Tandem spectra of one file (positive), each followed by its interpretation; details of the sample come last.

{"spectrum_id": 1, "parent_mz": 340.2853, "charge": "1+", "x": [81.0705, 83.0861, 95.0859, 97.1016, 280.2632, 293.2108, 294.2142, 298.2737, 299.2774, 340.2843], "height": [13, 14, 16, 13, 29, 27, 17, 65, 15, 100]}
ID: Ion formula probably C20H38NO3+. Retention 333 s.
Peak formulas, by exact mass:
- 340.2843 precursor
- 298.2737 C18H36NO2+ (C2H2O lost)
- 280.2632 C18H34NO+ (C2H4O2 lost)
- 97.1016 C7H13+
- 95.0859 C7H11+
- 83.0861 C6H11+
- 81.0705 C6H9+

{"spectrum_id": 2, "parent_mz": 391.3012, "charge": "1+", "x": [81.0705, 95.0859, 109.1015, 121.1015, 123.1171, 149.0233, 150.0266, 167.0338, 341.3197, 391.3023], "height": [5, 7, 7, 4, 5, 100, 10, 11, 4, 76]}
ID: Low-mass fragments fit 109.1015 C8H13+, 95.0859 C7H11+, 81.0705 C6H9+. Retention 372 s.

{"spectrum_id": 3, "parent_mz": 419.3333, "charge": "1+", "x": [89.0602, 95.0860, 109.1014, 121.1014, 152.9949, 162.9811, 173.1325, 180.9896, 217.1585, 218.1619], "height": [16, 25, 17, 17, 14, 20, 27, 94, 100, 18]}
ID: Low-mass fragments fit 173.1325 C13H17+, 109.1014 C8H13+, 95.0860 C7H11+, 89.0602 C4H9O2+. Retention 384 s.

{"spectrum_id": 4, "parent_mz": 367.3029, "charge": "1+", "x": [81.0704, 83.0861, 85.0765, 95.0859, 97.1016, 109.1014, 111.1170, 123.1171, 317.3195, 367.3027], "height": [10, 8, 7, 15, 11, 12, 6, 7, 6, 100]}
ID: Low-mass fragments fit 123.1171 C9H15+, 111.1170 C8H15+, 109.1014 C8H13+, 97.1016 C7H13+, 95.0859 C7H11+, 85.0765 C4H9N2+, 83.0861 C6H11+, 81.0704 C6H9+. Retention 370 s.

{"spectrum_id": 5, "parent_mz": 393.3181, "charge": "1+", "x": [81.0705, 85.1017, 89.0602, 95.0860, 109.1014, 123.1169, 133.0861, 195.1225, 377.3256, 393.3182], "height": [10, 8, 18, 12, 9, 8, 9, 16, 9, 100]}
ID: Low-mass fragments fit 123.1169 C9H15+, 109.1014 C8H13+, 95.0860 C7H11+, 89.0602 C4H9O2+, 85.1017 C6H13+, 81.0705 C6H9+. Retention 378 s.

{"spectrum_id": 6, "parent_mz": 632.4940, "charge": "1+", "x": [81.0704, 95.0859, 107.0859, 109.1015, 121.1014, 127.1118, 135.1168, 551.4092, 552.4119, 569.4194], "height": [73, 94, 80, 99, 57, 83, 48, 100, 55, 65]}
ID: Low-mass fragments fit 135.1168 C10H15+, 127.1118 C8H15O+, 109.1015 C8H13+, 107.0859 C8H11+, 95.0859 C7H11+, 81.0704 C6H9+. Retention 352 s.

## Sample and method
Source given for the study: drinking fountain
Acquired on: Q Exactive
Preparation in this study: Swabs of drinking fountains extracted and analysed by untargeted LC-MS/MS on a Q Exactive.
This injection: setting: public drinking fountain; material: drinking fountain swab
Project: Wide MS Course Human Habitat Group 5
Repository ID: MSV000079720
